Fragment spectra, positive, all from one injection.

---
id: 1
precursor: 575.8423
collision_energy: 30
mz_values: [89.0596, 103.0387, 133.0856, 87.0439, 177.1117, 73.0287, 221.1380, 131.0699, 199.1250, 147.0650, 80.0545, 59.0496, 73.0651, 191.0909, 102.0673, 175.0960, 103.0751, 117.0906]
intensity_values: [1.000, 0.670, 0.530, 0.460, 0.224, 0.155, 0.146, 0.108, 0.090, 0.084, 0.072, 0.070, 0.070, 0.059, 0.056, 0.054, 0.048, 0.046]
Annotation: Likely multiply charged ion. This ion alone may not settle the call. Estimated probability 0.90. Retention 9.0 min.

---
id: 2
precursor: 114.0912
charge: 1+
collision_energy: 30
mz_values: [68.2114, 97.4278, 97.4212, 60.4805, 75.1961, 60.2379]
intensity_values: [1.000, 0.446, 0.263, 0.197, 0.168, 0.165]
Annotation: Ion formula probably C6H12NO+. This scan alone may not settle the call. Some main peaks are unassigned, so the spectrum may be mixed. Retention 9.0 min.

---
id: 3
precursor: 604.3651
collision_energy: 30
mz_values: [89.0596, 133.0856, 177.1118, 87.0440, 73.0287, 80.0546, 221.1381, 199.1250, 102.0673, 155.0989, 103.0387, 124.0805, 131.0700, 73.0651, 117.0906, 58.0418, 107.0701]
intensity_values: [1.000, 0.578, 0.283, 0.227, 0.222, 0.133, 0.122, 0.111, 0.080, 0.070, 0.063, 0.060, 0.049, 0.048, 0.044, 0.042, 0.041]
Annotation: Likely multiply charged ion. This ion alone may not settle the call. Estimated probability 0.90. Retention 9.2 min.

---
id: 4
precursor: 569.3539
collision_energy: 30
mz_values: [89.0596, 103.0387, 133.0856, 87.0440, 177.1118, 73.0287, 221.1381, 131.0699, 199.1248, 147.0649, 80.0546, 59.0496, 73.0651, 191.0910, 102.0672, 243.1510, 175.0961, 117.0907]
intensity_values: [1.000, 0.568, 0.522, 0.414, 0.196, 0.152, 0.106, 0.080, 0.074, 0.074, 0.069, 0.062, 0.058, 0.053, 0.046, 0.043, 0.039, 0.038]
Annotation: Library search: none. Formula candidates: C27H53O12+ (score 0.21, explains 90%). Low-mass fragments fit 131.0699 C6H11O3+, 103.0387 C4H7O3+, 89.0596 C4H9O2+, 87.0440 C4H7O2+, 73.0651 C4H9O+, 73.0287 C3H5O2+, 59.0496 C3H7O+. Often a marker: 89.0596 (polyethylene glycol unit); isomers are possible. The spectrum may be mixed. Retention 9.1 min.

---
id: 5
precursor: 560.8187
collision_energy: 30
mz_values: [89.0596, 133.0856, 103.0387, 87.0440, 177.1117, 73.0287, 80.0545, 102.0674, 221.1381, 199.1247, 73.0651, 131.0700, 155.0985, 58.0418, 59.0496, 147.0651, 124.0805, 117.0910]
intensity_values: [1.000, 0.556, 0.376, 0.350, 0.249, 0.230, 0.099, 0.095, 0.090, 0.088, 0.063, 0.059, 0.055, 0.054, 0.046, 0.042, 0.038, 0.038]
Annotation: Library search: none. No confident formula. Low-mass fragments fit 131.0700 C6H11O3+, 103.0387 C4H7O3+, 89.0596 C4H9O2+, 87.0440 C4H7O2+, 73.0651 C4H9O+, 73.0287 C3H5O2+. Often a marker: 89.0596 (polyethylene glycol unit); isomers are possible. The spectrum may be mixed. Retention 9.1 min.

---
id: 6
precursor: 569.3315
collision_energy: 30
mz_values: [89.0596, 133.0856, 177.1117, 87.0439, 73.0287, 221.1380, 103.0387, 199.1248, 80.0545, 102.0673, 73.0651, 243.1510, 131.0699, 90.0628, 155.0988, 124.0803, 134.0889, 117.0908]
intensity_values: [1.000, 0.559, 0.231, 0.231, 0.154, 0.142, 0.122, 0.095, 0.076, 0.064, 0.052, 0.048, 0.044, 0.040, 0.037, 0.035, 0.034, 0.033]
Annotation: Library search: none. No confident formula. Low-mass fragments fit 103.0387 C4H7O3+, 89.0596 C4H9O2+, 87.0439 C4H7O2+, 73.0651 C4H9O+, 73.0287 C3H5O2+. Often a marker: 89.0596 (polyethylene glycol unit); isomers are possible. The spectrum may be mixed. Retention 9.0 min.

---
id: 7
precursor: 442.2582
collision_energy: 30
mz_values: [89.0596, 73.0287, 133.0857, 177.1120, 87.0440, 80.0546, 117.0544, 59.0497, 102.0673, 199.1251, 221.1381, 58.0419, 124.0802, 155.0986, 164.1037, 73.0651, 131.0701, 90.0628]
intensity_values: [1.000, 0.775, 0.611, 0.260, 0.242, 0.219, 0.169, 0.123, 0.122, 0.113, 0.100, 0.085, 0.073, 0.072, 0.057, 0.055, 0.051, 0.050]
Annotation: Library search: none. No confident formula. Low-mass fragments fit 131.0701 C6H11O3+, 117.0544 C5H9O3+, 89.0596 C4H9O2+, 87.0440 C4H7O2+, 73.0651 C4H9O+, 73.0287 C3H5O2+, 59.0497 C3H7O+. Often a marker: 89.0596 (polyethylene glycol unit); isomers are possible. Retention 9.1 min.

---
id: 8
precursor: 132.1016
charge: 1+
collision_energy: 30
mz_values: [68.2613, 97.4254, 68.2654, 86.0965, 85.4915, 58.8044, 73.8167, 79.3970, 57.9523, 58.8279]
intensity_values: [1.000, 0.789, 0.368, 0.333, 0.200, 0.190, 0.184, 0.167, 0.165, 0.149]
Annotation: Composition C6H14NO2+; not identified further. This scan alone may not settle the call. Some main peaks are unassigned, so the spectrum may be mixed. Retention 9.0 min.

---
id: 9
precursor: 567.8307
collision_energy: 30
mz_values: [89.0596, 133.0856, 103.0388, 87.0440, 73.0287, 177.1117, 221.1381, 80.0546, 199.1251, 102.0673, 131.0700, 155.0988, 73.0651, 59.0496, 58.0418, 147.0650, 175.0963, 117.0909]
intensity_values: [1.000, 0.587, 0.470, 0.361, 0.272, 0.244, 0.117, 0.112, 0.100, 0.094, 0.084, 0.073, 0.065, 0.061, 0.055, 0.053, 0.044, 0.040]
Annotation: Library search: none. No confident formula. Low-mass fragments fit 131.0700 C6H11O3+, 103.0388 C4H7O3+, 89.0596 C4H9O2+, 87.0440 C4H7O2+, 73.0651 C4H9O+, 73.0287 C3H5O2+, 59.0496 C3H7O+. Often a marker: 89.0596 (polyethylene glycol unit); isomers are possible. The spectrum may be mixed. Retention 9.1 min.

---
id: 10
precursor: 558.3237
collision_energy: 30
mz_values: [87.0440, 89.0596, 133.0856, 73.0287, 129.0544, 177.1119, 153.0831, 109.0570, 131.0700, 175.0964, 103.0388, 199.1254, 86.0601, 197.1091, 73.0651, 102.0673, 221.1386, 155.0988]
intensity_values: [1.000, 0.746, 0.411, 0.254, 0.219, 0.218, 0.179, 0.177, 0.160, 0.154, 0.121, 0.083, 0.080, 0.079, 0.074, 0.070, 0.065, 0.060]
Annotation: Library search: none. No confident formula. Low-mass fragments fit 131.0700 C6H11O3+, 129.0544 C6H9O3+, 103.0388 C4H7O3+, 89.0596 C4H9O2+, 87.0440 C4H7O2+, 86.0601 C4H8NO+, 73.0651 C4H9O+, 73.0287 C3H5O2+. Often a marker: 89.0596 (polyethylene glycol unit); isomers are possible. Retention 9.1 min.

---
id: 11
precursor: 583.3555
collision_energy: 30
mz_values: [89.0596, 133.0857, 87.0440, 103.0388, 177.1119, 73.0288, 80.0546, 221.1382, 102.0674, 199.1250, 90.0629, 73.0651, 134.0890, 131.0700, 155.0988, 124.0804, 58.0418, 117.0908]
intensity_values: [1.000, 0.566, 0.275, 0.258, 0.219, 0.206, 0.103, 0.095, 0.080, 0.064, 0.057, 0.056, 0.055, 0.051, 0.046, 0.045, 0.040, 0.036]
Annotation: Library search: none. No confident formula. Low-mass fragments fit 131.0700 C6H11O3+, 103.0388 C4H7O3+, 89.0596 C4H9O2+, 87.0440 C4H7O2+, 73.0651 C4H9O+, 73.0288 C3H5O2+. Often a marker: 89.0596 (polyethylene glycol unit); isomers are possible. The spectrum may be mixed. Retention 9.1 min.

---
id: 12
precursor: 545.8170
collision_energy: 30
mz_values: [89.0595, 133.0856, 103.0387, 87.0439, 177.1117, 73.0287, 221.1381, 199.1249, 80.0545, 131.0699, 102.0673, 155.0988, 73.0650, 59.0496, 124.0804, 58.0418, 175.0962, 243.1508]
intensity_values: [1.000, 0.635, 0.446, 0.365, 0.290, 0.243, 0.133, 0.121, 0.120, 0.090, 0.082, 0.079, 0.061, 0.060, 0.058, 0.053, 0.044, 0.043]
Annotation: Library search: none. No confident formula. Low-mass fragments fit 103.0387 C4H7O3+, 89.0595 C4H9O2+, 87.0439 C4H7O2+, 73.0650 C4H9O+, 73.0287 C3H5O2+, 59.0496 C3H7O+. Often a marker: 89.0595 (polyethylene glycol unit); isomers are possible. The spectrum may be mixed. Retention 9.0 min.

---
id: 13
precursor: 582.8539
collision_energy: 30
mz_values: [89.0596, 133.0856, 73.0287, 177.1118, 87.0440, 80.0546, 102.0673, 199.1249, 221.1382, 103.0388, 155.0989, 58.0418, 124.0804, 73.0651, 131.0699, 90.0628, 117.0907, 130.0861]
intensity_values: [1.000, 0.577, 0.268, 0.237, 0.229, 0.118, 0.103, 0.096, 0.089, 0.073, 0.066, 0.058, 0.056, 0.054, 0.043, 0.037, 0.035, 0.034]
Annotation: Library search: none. No confident formula. Low-mass fragments fit 103.0388 C4H7O3+, 89.0596 C4H9O2+, 87.0440 C4H7O2+, 73.0651 C4H9O+, 73.0287 C3H5O2+. Often a marker: 89.0596 (polyethylene glycol unit); isomers are possible. The spectrum may be mixed. Retention 9.1 min.

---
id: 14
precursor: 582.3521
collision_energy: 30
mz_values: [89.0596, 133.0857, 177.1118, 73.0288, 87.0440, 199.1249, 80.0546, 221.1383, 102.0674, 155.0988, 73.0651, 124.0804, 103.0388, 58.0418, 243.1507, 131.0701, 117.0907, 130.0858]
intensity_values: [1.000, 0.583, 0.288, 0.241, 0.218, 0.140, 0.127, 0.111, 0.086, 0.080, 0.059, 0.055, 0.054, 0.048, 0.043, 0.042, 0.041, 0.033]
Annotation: Likely multiply charged ion. This ion alone may not settle the call. Estimated probability 0.90. Retention 9.1 min.

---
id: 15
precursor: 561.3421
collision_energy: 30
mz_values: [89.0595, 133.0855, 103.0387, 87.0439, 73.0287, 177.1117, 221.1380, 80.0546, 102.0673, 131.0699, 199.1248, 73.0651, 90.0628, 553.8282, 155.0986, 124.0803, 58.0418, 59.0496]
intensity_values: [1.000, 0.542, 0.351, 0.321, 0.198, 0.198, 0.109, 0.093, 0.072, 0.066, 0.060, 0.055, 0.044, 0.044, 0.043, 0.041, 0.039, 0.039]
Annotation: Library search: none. No confident formula. Low-mass fragments fit 131.0699 C6H11O3+, 103.0387 C4H7O3+, 89.0595 C4H9O2+, 87.0439 C4H7O2+, 73.0651 C4H9O+, 73.0287 C3H5O2+. Often a marker: 89.0595 (polyethylene glycol unit); isomers are possible. The spectrum may be mixed. Retention 9.0 min.

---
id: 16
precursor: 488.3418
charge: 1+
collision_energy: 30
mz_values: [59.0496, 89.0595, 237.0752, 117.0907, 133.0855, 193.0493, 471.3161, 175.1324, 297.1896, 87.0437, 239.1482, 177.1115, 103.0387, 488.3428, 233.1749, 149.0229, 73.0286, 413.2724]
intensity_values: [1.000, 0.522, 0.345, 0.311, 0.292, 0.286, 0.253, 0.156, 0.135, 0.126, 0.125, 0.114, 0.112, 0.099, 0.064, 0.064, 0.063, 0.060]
label: ["C3H7O+", "C4H9O2+", null, "C6H13O2+", null, "C10H9O4+", "C22H47O10+ loss of NH3", "C9H19O3+", "C13H29O7+", "C4H7O2+", "C10H23O6+", "C8H17O4+", "C4H7O3+", "C22H50NO10+ precursor", "C12H25O4+", "C8H5O3+", "C3H5O2+", "C19H41O9+ loss of C3H9NO"]
Annotation: Ion formula probably C22H50NO10+. The call may need more than this one scan. Estimated probability 0.71. Retention 9.0 min.
Candidates for C22H46O10 [M+NH4]+, with the chance of each: CC(C)(C)OCCOCCOCCOCCOCCOCCOCCOCCOCCO: 22%; CCCCOCCOCCOCCOCCOCCOCCOCCOCCOCCO: 8%; CCC(C)OCCOCCOCCOCCOCCOCCOCCOCCOCCO: 4%; something else: 66%

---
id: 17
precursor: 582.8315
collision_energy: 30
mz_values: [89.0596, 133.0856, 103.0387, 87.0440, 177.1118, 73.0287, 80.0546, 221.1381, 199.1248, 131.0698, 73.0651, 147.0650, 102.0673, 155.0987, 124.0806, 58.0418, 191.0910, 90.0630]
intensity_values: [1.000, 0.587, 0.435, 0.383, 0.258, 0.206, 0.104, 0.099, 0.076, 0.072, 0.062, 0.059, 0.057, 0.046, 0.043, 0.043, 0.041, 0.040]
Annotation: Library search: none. No confident formula. Low-mass fragments fit 103.0387 C4H7O3+, 89.0596 C4H9O2+, 87.0440 C4H7O2+, 73.0651 C4H9O+, 73.0287 C3H5O2+. Often a marker: 89.0596 (polyethylene glycol unit); isomers are possible. The spectrum may be mixed. Retention 9.2 min.

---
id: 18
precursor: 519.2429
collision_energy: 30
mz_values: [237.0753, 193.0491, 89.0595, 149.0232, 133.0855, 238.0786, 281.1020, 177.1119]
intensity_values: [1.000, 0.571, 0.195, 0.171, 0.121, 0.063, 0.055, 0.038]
label: ["C12H13O5+", "C10H9O4+", "C4H9O2+", "C8H5O3+", null, null, "C14H17O6+", null]
Annotation: [M+H]+ of C24H38O12; a weak lead is O=C(OCCOCCOCCOCCO)c1ccc(C(=O)OCCOCCOCCOCCO)cc1 or something close to it. Class: Benzene and substituted derivatives. Estimated probability 0.52. Retention 9.0 min.
Candidates for C24H38O12 [M+H]+, with the chance of each: O=C(OCCOCCOCCOCCO)c1ccc(C(=O)OCCOCCOCCOCCO)cc1: 39%; O=C(OCCOCCOCCOCCO)c1ccccc1C(=O)OCCOCCOCCOCCO: 14%; something else: 47%

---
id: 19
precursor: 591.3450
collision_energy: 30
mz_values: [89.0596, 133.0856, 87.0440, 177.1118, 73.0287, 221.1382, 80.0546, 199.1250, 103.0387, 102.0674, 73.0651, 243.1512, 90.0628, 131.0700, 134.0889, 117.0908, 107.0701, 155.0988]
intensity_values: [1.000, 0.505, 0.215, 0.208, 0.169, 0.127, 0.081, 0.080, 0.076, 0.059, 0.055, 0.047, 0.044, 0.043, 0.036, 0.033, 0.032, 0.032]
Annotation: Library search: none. Formula candidates: C33H52O7P+ (score 0.48, explains 87%). Low-mass fragments fit 103.0387 C4H7O3+, 89.0596 C4H9O2+, 87.0440 C4H7O2+, 73.0651 C4H9O+, 73.0287 C3H5O2+. Often a marker: 89.0596 (polyethylene glycol unit); isomers are possible. The spectrum may be mixed. Retention 9.1 min.

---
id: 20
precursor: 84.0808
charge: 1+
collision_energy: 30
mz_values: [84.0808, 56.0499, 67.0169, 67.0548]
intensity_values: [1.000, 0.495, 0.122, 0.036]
label: ["C5H10N+ precursor", "C3H6N+ loss of C2H4", null, "C5H7+ loss of NH3"]
Annotation: Ion C5H10N+, likely [M+H]+ of C5H9N; structure open. Estimated probability 0.86. Retention 9.0 min.
Candidates, with the chance of each: Pentanenitrile, CCCCC#N as [M+H]+: 8%; Prolinol, OCC1CCCN1 as [M+H-H2O]+: 3%; something else: 89%

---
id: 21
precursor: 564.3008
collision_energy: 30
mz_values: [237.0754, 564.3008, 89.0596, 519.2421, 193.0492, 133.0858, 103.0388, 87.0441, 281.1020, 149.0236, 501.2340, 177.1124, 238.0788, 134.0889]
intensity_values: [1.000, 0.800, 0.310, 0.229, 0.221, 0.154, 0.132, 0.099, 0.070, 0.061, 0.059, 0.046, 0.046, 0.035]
label: ["C12H13O5+", "C26H46NO12+ precursor", "C4H9O2+", "C24H39O12+ loss of C2H7N", "C10H9O4+", null, "C4H7O3+", "C4H7O2+", "C14H17O6+", "C8H5O3+", "C24H37O11+ loss of C2H9NO", "C8H17O4+", null, null]
Annotation: Ion formula probably C26H46NO12+. Estimated probability 0.82. Retention 9.1 min.

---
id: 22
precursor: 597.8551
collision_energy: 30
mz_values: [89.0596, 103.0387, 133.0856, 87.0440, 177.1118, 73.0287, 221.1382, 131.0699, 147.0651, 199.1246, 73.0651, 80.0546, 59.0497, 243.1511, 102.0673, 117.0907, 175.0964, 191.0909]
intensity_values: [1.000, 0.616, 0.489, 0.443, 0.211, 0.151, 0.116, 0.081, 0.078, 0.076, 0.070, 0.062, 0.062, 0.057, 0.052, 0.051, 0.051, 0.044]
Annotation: Likely multiply charged ion. This ion alone may not settle the call. Estimated probability 0.90. Retention 9.1 min.

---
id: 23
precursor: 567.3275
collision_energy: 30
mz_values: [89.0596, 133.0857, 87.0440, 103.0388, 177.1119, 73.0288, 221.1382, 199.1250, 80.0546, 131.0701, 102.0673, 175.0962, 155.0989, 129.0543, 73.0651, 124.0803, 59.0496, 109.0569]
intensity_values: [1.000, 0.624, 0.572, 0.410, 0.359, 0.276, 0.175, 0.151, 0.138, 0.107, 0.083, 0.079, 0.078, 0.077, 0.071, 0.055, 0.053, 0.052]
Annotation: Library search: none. Formula candidates: C27H52O10P+ (score 0.18, explains 90%). Low-mass fragments fit 131.0701 C6H11O3+, 129.0543 C6H9O3+, 103.0388 C4H7O3+, 89.0596 C4H9O2+, 87.0440 C4H7O2+, 73.0651 C4H9O+, 73.0288 C3H5O2+, 59.0496 C3H7O+. Often a marker: 89.0596 (polyethylene glycol unit); isomers are possible. The spectrum may be mixed. Retention 9.1 min.

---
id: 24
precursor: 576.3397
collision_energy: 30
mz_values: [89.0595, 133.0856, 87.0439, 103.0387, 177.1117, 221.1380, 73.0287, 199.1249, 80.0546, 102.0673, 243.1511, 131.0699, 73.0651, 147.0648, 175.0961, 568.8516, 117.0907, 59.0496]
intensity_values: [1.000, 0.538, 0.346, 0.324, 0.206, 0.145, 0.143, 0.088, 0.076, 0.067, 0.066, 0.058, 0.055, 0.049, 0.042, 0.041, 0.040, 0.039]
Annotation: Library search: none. No confident formula. Low-mass fragments fit 131.0699 C6H11O3+, 103.0387 C4H7O3+, 89.0595 C4H9O2+, 87.0439 C4H7O2+, 73.0651 C4H9O+, 73.0287 C3H5O2+. Often a marker: 89.0595 (polyethylene glycol unit); isomers are possible. The spectrum may be mixed. Retention 9.1 min.

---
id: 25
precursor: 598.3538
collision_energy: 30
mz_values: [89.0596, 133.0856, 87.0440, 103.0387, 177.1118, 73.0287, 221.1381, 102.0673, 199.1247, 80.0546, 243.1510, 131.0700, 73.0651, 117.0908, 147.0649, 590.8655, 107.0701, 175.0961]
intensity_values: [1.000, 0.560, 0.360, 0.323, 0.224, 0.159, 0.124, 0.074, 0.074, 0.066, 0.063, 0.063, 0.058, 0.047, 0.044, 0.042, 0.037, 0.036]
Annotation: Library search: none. Formula candidates: C28H57NO8PS+ (score 0.57, explains 93%). Top candidate: [M+H]+ of C28H56NO8PS. Assuming C28H57NO8PS+: peaks explained: 147.0649 C6H11O4+, 131.0700 C6H11O3+, 117.0908 C6H13O2+, 103.0387 C4H7O3+, 87.0440 C4H7O2+, 73.0651 C4H9O+, 73.0287 C3H5O2+. The spectrum may be mixed. Retention 9.2 min.

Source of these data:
Mass spectrometer: Thermo Scientific Q Exactive Plus
